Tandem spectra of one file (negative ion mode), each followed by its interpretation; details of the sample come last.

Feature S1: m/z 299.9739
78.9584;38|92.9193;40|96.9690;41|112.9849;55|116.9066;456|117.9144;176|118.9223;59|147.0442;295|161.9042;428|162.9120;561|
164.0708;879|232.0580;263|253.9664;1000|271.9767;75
Likely inorganic or metal-containing ion. Estimated probability 0.80. Observed at 4.4 min. CE 35.

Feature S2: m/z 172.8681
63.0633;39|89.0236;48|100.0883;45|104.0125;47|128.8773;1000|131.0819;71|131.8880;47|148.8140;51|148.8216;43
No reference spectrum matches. No formula scored well. Neutral losses: CO2 to 128.8773. Observed at 4.4 min. CE 35.

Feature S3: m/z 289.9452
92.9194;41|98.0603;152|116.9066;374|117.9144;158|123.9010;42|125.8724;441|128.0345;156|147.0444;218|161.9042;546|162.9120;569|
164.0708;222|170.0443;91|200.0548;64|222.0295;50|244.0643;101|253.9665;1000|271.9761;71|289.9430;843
Likely inorganic or metal-containing ion. Estimated probability 0.80. Observed at 4.4 min. CE 35.

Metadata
Sample origin: Homo sapiens
Instrument: Thermo Fusion Tribrid Orbitrap
Preparation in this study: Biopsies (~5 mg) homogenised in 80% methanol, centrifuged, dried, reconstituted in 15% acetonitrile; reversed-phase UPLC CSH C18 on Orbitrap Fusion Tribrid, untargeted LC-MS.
Treatment: none (non-IBD control)
Clinical group: non-IBD control
Material: colon biopsy
This injection: factor: Control; sample source: Biopsy
Dataset: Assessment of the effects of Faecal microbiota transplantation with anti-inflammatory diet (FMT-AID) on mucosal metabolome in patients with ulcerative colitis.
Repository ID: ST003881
